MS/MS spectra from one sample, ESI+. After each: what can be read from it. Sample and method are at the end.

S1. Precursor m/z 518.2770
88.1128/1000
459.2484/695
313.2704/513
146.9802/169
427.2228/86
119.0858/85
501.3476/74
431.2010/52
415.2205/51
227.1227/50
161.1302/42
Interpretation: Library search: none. Formula: undetermined. Low-mass fragments fit 119.0858 C9H11+, 88.1128 C5H14N+. Eluted at 84 s.

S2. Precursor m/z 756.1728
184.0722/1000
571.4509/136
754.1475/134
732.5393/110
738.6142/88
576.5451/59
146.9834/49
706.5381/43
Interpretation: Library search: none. Candidate ion formulas, none certain: C42H30NO13+ (43% of fragment height). Eluted at 383 s.

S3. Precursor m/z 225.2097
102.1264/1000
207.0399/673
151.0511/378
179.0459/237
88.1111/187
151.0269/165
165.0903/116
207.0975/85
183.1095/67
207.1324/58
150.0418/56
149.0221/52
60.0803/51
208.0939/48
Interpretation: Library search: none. Formula: undetermined. Eluted at 22 s.

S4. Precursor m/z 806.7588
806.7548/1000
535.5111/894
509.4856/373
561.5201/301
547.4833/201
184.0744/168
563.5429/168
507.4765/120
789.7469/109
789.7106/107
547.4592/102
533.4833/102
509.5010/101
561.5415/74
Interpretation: The ion is C51H100NO5+. This scan alone may not settle the call. Eluted at 632 s.

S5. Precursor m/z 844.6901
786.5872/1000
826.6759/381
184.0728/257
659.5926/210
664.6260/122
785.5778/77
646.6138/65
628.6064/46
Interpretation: Best ion formula, uncertain: C48H94NO10+. Eluted at 389 s.

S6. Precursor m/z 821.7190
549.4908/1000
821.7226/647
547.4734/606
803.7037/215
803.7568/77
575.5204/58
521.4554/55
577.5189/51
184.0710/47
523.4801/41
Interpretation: Best ion formula, uncertain: C51H97O7+. Another ion of the same compound would help confirm this. Eluted at 546 s.

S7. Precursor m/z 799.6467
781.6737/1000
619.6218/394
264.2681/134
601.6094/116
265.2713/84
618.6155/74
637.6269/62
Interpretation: Best ion formula, uncertain: C48H88NaO7+. Another ion of the same compound would help confirm this. Some main peaks are unassigned, so the spectrum may be mixed. Eluted at 492 s.

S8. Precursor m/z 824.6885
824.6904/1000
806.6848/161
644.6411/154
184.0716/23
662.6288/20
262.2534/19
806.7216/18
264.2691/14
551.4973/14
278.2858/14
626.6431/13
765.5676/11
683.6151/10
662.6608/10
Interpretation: Best ion formula, uncertain: C49H95NO6P+. Another ion of the same compound would help confirm this. Eluted at 502 s.
Peak assignments: 184.0716 C5H15NO4P+ | 262.2534 C18H32N+ | 264.2691 C18H34N+ | 626.6431 C40H84NO3+ | 662.6288 C47H82O+• | 662.6608 C47H84N+ | 824.6904 C49H95NO6P+ precursor

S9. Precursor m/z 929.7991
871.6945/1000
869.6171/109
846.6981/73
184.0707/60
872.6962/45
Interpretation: Best ion formula, uncertain: C57H105N2O7+. Another ion of the same compound would help confirm this. Some main peaks are unassigned, so the spectrum may be mixed. Eluted at 543 s.

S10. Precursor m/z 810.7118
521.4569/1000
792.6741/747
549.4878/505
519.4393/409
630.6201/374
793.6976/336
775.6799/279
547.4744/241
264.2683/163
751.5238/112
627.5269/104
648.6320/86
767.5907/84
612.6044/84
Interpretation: Best ion formula, uncertain: C49H94NO7+. What was isolated is the M+2 isotope of that ion. Eluted at 524 s.

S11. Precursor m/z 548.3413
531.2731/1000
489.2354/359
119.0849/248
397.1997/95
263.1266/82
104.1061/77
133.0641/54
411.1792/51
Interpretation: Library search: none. Formula: undetermined. Low-mass fragments fit 119.0849 C9H11+, 104.1061 C5H14NO+. Eluted at 120 s.

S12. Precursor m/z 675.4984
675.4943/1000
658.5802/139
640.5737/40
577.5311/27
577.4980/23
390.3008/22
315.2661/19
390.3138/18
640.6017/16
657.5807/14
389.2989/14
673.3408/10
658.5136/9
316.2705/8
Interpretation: Best ion formula, uncertain: C39H72KO6+. Another ion of the same compound would help confirm this. Eluted at 509 s.

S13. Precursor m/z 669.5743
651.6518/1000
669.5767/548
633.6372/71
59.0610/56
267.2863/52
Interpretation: Best ion formula, uncertain: C39H77N2O6+. Another ion of the same compound would help confirm this. Eluted at 501 s.

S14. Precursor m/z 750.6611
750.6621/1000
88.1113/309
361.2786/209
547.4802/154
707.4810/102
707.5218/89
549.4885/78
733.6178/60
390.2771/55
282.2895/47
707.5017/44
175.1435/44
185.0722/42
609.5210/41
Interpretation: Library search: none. Formula: undetermined. Low-mass fragments fit 88.1113 C5H14N+. Eluted at 512 s.

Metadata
Sample origin: Mus musculus
This injection: treatment: control diet; material: sciatic nerve; strain: C57BL/6; time: 24 weeks of age
Title: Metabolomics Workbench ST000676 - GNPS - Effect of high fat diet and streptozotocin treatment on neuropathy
